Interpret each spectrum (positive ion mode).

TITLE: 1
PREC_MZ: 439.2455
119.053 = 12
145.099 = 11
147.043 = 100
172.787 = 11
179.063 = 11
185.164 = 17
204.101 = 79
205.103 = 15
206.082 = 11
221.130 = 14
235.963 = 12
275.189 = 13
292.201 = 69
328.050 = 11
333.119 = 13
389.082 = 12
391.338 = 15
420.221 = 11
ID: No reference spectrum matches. Formula candidates: C23H39N2O2S2+ 0.08. Retention time: 2.8 min.

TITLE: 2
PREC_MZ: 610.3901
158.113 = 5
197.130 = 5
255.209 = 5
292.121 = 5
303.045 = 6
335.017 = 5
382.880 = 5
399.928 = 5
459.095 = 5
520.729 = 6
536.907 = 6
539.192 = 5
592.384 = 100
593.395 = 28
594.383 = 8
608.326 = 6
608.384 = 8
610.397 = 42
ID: Tentative composition C33H56NO9+. This scan alone may not settle the call. Estimated probability 0.72. Retention time: 2.9 min.
Assigned peaks: 610.397: precursor | 592.384: C33H54NO8+ | 255.209: C19H27+

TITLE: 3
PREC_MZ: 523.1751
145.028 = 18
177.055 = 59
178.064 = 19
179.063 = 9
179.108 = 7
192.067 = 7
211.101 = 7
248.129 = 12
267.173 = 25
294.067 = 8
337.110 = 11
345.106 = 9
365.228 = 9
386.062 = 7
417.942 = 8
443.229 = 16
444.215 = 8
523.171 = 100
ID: Ion C24H31N2O9S+, likely [M+H]+ of C24H30N2O9S; structure open. Likely class: Cinnamic acids and derivatives. This scan alone may not settle the call. Estimated probability 0.90. Retention time: 2.9 min.
Assigned peaks: 523.171: precursor | 248.129: C14H18NO3+ | 211.101: C8H19O4S+ | 192.067: C10H10NO3+ | 179.063: C9H11N2S+ | 178.064: C13H8N+ | 177.055: C10H9O3+ | 145.028: C9H5O2+
Chance of each structure for C24H30N2O9S [M+H]+: COc1cc(CCC(=O)NCCCCNC(=O)C=Cc2ccc(OS(=O)(=O)O)c(OC)c2)ccc1O (in silico), p=0.15 | none of these, p=0.85

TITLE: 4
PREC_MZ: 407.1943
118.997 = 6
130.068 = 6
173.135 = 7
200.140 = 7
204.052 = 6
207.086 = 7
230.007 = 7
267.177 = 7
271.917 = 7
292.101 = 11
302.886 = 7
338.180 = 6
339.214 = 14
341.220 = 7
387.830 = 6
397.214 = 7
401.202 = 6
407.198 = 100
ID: Tentative composition C22H28N2NaO4+. This ion alone may not settle the call. Retention time: 3.0 min.

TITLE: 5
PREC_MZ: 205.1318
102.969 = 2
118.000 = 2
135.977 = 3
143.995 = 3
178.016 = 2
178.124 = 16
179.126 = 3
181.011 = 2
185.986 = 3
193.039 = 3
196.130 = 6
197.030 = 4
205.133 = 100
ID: Ion formula C10H18N2NaO+; adduct and structure open. This scan alone may not settle the call. Retention time: 3.0 min.

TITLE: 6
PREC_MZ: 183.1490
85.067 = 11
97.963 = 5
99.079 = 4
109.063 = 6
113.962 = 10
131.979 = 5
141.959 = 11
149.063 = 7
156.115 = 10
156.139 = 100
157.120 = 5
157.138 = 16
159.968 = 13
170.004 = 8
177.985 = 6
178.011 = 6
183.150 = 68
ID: Ion C10H19N2O+, likely [M+H]+ of C10H18N2O; structure open. This scan alone may not settle the call. Estimated probability 0.89. Retention time: 3.0 min.
Assigned peaks: 183.150: precursor | 156.139: C9H18NO+ | 99.079: C6H11O+

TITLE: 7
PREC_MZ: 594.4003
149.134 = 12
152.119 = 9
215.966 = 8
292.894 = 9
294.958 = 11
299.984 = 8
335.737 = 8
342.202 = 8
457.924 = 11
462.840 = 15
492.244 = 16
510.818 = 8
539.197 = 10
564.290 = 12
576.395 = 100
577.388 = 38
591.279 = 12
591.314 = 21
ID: Tentative composition C33H56NO8+. Some main peaks are unassigned, so the spectrum may be mixed. Retention time: 3.0 min.

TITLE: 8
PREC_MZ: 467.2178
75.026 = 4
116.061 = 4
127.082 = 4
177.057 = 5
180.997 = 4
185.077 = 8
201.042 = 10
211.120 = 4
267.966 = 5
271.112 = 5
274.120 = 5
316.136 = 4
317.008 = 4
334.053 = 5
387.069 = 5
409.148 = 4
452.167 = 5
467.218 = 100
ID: Ion C24H32N2NaO6+, likely [M+Na]+ of C24H32N2O6; structure open. This ion alone may not settle the call. Estimated probability 0.82. Retention time: 3.1 min.
Assigned peaks: 467.218: precursor | 316.136: C21H18NO2+ | 274.120: C17H17NNaO+ | 271.112: C18H16NaO+ | 211.120: C12H16N2Na+

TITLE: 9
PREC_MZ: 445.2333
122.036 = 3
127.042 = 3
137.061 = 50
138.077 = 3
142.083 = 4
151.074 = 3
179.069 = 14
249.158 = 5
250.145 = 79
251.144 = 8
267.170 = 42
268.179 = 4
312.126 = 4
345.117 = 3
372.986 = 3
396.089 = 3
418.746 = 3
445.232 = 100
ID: [M+H]+ of C24H32N2O6; best candidate, uncertain: JBIR-94, COc1cc(CCC(=O)NCCCCNC(=O)CCc2ccc(O)c(OC)c2)ccc1O. Likely class: Phenols. Estimated probability 0.58. Retention time: 3.1 min.
Assigned peaks: 445.232: precursor | 267.170: C14H23N2O3+ | 251.144: C18H19O+ | 250.145: C14H20NO3+ | 137.061: C8H9O2+
Chance of each structure for C24H32N2O6 [M+H]+: JBIR-94, COc1cc(CCC(=O)NCCCCNC(=O)CCc2ccc(O)c(OC)c2)ccc1O, p=0.58 | COc1ccc(CCC(=O)NCCCCNC(=O)CCc2ccc(OC)c(O)c2)cc1O (in silico), p=0.03 | none of these, p=0.39

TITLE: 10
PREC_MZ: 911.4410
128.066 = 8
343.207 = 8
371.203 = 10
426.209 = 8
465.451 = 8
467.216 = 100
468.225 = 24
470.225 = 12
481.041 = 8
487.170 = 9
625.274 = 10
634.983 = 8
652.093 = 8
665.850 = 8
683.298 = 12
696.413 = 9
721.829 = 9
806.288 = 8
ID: [2M+Na]+ of C24H32N2O6; best candidate, uncertain: JBIR-94, COc1cc(CCC(=O)NCCCCNC(=O)CCc2ccc(O)c(OC)c2)ccc1O. Likely class: Phenols. This ion alone may not settle the call. Estimated probability 0.56. Retention time: 3.1 min.

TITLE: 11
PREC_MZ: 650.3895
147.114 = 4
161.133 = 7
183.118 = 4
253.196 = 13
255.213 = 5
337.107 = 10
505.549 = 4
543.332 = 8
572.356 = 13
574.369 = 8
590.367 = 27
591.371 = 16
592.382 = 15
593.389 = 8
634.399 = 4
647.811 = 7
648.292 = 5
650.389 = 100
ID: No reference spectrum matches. No confident formula. Losses from the precursor: C2H4O2 to 590.367. Fragments with one fitting formula: 161.133 C12H17+. Retention time: 3.1 min.

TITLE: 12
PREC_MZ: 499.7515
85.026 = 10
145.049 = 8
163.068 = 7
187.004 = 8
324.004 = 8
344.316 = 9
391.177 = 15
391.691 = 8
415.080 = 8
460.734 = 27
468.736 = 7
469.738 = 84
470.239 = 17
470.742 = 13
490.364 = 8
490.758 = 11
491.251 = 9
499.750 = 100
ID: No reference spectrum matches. No confident formula. Losses from the precursor: CH2O to 469.738. Retention time: 3.2 min.

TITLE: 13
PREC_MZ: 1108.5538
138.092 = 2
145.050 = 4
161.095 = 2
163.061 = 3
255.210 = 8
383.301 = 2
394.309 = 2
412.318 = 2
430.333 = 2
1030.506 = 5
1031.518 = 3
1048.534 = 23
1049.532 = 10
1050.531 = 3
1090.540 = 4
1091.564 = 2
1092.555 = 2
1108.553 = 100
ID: Tentative composition C52H86NO24+. This scan alone may not settle the call. Estimated probability 0.73. Retention time: 3.2 min.
Assigned peaks: 1108.553: precursor | 1090.540: C52H84NO23+ | 1048.534: C50H82NO22+ | 1030.506: C46H80NO24+ | 430.333: C27H44NO3+ | 394.309: C27H40NO+ | 255.210: C19H27+ | 163.061: C6H11O5+ | 161.095: C11H13O+ | 145.050: C6H9O4+ | 138.092: C8H12NO+

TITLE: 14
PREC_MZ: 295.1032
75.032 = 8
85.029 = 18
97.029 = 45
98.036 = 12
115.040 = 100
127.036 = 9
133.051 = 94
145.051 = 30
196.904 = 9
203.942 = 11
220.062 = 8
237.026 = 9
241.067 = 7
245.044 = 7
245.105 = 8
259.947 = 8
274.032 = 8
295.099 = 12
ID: Ion C11H19O9+, likely [M+H]+ of C11H18O9; structure open. This scan alone may not settle the call. Estimated probability 0.73. Retention time: 3.2 min.
Assigned peaks: 145.051: C6H9O4+ | 133.051: C5H9O4+ | 115.040: C5H7O3+ | 97.029: C5H5O2+ | 85.029: C4H5O2+
Chance of each structure for C11H20O10 [M+H-H2O]+: Vicianose, OC1COC(OCC2OC(O)C(O)C(O)C2O)C(O)C1O, p=0.10 | none of these, p=0.90

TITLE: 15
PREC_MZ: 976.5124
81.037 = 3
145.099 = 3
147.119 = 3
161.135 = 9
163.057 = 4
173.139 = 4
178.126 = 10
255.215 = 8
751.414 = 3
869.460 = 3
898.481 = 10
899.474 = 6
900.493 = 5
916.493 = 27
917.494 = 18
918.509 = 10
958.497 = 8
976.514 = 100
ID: Tentative composition C47H78NO20+. This scan alone may not settle the call. Estimated probability 0.79. Retention time: 3.2 min.
Assigned peaks: 976.514: precursor | 958.497: C47H76NO19+ | 918.509: C45H76NO18+ | 916.493: C45H74NO18+ | 900.493: C45H74NO17+ | 898.481: C45H72NO17+ | 751.414: C36H63O16+

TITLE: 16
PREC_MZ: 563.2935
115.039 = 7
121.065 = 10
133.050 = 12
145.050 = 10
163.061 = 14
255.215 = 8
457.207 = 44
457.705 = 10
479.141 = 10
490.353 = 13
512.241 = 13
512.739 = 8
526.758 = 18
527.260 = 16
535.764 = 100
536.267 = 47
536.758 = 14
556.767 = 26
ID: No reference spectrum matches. No confident formula. Fragments with one fitting formula: 115.039 C5H7O3+. Retention time: 3.2 min.

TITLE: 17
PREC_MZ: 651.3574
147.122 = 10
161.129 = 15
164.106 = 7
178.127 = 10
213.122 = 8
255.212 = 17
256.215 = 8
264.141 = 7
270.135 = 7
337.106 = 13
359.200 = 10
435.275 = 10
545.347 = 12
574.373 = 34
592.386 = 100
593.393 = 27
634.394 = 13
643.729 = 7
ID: Tentative composition C32H51N4O10+. This scan alone may not settle the call. Some main peaks are unassigned, so the spectrum may be mixed. Retention time: 3.2 min.

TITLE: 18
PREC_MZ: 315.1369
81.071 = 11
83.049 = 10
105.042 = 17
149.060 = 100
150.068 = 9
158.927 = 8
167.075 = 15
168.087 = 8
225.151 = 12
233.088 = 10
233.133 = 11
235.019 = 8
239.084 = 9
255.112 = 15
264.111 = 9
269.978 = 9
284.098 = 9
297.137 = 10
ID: Tentative composition C17H19N2O4+. This scan alone may not settle the call. Estimated probability 0.73. Retention time: 3.3 min.
Assigned peaks: 255.112: C15H15N2O2+ | 149.060: C9H9O2+ | 83.049: C5H7O+ | 81.071: C6H9+

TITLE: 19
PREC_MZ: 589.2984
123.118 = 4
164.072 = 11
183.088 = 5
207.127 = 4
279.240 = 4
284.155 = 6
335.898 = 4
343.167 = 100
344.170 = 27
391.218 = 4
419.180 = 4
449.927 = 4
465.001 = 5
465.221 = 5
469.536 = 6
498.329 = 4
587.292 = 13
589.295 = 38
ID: [M+H]+ of C33H40N4O6; best candidate, uncertain: C=CC1=C(C)C(CC2=NC(=Cc3[nH]c(CC4NC(=O)C(C)=C4CC)c(C)c3CCC(=O)O)C(CCC(=O)O)=C2C)NC1=O. Likely class: Tetrapyrroles and derivatives. This scan alone may not settle the call. Estimated probability 0.54. Retention time: 3.6 min.
Assigned peaks: 465.221: C30H29N2O3+ | 391.218: C28H27N2+ | 183.088: C7H11N4O2+ | 164.072: C9H10NO2+ | 123.118: C9H15+
Chance of each structure for C33H40N4O6 [M+H]+: C=CC1=C(C)C(CC2=NC(=Cc3[nH]c(CC4NC(=O)C(C)=C4CC)c(C)c3CCC(=O)O)C(CCC(=O)O)=C2C)NC1=O, p=0.54 | none of these, p=0.46

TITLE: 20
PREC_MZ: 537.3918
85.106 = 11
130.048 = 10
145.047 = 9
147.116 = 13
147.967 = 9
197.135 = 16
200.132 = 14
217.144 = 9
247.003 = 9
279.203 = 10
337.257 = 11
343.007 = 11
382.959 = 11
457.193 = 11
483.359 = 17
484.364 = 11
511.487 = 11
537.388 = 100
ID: Ion formula C30H53N2O6+; adduct and structure open. This scan alone may not settle the call. Retention time: 3.7 min.

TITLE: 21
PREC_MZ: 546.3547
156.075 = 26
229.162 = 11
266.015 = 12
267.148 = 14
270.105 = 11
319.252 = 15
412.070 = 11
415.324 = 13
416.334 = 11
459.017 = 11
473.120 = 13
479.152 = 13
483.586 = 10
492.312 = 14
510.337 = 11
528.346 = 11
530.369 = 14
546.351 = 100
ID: Ion formula C30H48N3O6+; adduct and structure open. This scan alone may not settle the call. Retention time: 3.7 min.

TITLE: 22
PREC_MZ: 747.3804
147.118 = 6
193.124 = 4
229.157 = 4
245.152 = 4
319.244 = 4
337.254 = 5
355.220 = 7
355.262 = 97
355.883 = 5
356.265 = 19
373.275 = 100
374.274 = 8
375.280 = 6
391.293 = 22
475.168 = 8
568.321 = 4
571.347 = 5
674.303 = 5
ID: Ion C36H59O16+, likely [M+H]+ of C36H58O16; structure open. Likely class: Steroids and steroid derivatives. Estimated probability 0.82. Retention time: 3.9 min.
Assigned peaks: 571.347: C30H51O10+ | 475.168: C17H31O15+ | 373.275: C24H37O3+ | 355.262: C24H35O2+ | 337.254: C24H33O+ | 319.244: C24H31+ | 245.152: C16H21O2+ | 193.124: C12H17O2+ | 147.118: C11H15+

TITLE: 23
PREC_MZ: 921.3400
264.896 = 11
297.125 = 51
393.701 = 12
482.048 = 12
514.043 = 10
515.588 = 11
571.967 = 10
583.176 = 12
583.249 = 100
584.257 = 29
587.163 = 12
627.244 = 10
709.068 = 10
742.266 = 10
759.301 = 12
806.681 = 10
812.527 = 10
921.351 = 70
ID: Tentative composition C42H58NaO21+. This scan alone may not settle the call. Estimated probability 0.75. Retention time: 3.9 min.

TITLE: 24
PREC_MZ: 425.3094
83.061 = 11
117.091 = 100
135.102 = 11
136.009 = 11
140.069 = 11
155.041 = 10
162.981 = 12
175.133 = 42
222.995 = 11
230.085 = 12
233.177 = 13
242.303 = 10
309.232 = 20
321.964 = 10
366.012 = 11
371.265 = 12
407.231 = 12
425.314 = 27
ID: [M+H]+ of C21H44O8, probably PPG (7), CC(O)COC(C)COC(C)COC(C)COC(C)COC(C)COC(C)CO. Retention time: 3.9 min.

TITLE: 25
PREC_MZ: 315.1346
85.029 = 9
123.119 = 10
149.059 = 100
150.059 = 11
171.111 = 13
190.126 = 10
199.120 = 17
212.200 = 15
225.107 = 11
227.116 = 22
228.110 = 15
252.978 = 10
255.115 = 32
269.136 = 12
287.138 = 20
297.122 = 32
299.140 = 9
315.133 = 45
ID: Ion C17H19N2O4+, likely [M+H]+ of C17H18N2O4; structure open. Retention time: 3.9 min.

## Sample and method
Organism: Homo sapiens
Instrument: impact
Sample: method: C18 reverse phase, ESI positive, Maxis Impact HD; material: feces; extract: ethanol-water (9:1); time: day 0; clinical group: healthy
Data set: Malawi Legume Study
Keywords: Stool, metabolomics
